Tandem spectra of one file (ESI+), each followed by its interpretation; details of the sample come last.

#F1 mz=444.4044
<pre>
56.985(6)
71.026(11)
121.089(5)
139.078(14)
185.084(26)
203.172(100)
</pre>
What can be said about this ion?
The ion is C26H54NO4+. A better scan would help confirm this. Some main peaks are unassigned, so the spectrum may be mixed. Eluted at 2784 s.

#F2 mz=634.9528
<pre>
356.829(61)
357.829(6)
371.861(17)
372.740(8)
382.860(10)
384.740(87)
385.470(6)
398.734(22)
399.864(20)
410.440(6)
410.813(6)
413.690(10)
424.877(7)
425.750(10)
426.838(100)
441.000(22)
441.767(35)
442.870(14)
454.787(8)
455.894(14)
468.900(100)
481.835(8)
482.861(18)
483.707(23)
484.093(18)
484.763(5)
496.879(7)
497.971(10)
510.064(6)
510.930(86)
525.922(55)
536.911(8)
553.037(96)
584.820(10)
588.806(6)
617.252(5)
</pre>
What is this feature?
Likely inorganic or metal-containing ion. Confidence 0.65. Eluted at 2784 s.

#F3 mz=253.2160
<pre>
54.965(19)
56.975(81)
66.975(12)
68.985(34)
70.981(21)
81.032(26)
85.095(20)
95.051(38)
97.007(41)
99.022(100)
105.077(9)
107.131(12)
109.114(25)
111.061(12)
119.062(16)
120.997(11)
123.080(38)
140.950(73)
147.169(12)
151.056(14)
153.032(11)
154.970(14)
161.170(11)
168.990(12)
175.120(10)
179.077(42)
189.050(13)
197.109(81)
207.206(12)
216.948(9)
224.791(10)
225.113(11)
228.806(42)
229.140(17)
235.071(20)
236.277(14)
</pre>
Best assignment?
Ion formula probably C16H29O2+. Some main peaks are unassigned, so the spectrum may be mixed. Eluted at 2783 s.

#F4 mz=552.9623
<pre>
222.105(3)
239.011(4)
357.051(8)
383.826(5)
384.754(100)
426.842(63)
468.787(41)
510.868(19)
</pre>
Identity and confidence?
Likely inorganic or metal-containing ion. Confidence 0.65. Eluted at 2784 s.

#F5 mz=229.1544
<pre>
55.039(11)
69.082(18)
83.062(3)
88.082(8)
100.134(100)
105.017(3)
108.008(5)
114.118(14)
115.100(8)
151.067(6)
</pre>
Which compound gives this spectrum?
Ion formula probably C11H21N2O3+. A better scan would help confirm this. Some main peaks are unassigned, so the spectrum may be mixed. Eluted at 2784 s.

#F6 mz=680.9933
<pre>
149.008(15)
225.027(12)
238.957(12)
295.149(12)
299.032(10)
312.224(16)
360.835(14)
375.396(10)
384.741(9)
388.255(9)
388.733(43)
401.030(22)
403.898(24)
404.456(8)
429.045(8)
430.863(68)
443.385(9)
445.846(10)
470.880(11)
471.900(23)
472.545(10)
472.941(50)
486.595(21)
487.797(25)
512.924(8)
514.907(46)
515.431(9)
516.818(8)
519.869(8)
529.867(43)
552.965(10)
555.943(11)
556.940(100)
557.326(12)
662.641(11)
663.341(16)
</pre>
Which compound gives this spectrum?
Likely inorganic or metal-containing ion. Confidence 0.65. Eluted at 2783 s.

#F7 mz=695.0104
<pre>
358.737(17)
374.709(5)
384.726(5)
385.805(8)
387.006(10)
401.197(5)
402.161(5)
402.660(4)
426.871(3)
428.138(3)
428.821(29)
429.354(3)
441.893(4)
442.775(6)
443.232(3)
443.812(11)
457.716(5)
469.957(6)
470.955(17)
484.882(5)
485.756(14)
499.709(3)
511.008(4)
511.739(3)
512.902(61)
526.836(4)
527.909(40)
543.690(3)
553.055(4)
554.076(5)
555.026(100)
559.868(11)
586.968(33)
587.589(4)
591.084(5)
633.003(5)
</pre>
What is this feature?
Likely inorganic or metal-containing ion. Confidence 0.65. Eluted at 2784 s.

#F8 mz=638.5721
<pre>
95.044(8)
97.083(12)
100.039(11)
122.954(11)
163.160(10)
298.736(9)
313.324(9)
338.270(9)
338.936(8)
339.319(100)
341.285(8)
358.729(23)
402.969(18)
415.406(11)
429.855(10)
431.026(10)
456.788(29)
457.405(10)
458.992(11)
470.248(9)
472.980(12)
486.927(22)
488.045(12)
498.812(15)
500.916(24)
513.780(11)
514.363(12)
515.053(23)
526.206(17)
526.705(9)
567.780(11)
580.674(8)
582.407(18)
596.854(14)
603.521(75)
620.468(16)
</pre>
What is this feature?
Ion formula probably C39H76NO5+. Some main peaks are unassigned, so the spectrum may be mixed. Eluted at 2783 s.

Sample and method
Sample origin: Homo sapiens
Mass spectrometer: Orbitrap Eclipse
Sample: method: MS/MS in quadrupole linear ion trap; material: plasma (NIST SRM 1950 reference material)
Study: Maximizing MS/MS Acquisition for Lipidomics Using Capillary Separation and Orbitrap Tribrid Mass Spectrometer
Tags: lipidomics, nanoLC, tribrid instrument
